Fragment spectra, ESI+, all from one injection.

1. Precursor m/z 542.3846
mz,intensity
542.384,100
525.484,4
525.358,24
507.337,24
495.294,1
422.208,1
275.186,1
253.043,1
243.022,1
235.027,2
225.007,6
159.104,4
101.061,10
Precursor loses NH3 to 525.358. Formula candidates: C33H52NO5+ 0.56. Top candidate: [M+NH4]+ of C33H48O5. Assuming C33H52NO5+: peaks explained: 525.358 C33H49O5+, 275.186 C14H27O5+, 101.061 C5H9O2+. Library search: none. It comes off at 16.2 min.

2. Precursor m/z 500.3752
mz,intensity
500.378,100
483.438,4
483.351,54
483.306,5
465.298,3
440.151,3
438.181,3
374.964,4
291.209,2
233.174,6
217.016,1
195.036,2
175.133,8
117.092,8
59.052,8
Precursor loses NH3 to 483.351. Formula candidates: C31H50NO4+ 0.21. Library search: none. It comes off at 13.9 min.

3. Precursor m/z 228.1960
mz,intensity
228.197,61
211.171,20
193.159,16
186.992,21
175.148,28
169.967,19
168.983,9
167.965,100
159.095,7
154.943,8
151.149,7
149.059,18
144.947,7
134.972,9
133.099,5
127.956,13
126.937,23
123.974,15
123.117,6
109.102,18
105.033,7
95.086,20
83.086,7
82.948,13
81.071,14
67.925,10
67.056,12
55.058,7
Composition C13H26NO2+; not identified further. It comes off at 15.5 min.

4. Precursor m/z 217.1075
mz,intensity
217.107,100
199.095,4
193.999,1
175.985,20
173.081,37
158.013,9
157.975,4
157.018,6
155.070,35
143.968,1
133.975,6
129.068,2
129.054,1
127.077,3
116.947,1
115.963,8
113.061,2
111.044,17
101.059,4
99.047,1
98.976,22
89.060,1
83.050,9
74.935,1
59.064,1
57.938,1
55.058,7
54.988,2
[M+H]+ of C10H16O5; probably Lactone G (AA-DEG), O=C1CCCCC(=O)OCCOCCO1 or a near isomer. (p = 0.81). It comes off at 19.3 min.
Peak formulas, by exact mass: 217.107 = precursor; 173.081 = C8H13O4+ (C2H4O lost); 155.070 = C8H11O3+ (C2H6O2 lost); 111.044 = C6H7O2+ (C4H10O3 lost); 83.050 = C5H7O+ (C5H10O4 lost)
Ranked candidates: Lactone G (AA-DEG), O=C1CCCCC(=O)OCCOCCO1 as [M+H]+: 0.34; bis(2-hydroxyethyl) hexanedioate, O=C(CCCCC(=O)OCCO)OCCO as [M+H-H2O]+: 0.07; other: 0.59

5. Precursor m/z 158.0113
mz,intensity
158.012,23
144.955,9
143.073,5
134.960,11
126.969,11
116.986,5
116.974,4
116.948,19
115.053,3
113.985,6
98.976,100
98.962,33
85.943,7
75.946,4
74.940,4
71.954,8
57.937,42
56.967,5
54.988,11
Likely inorganic or metal-containing ion. (p = 0.80). It comes off at 17.5 min.

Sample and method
Species: Homo sapiens
Sample metadata: material: serum; method: positive mode; clinical group: no significant arthralgia, stayed on therapy; time: baseline; treatment: before aromatase inhibitor therapy
Title: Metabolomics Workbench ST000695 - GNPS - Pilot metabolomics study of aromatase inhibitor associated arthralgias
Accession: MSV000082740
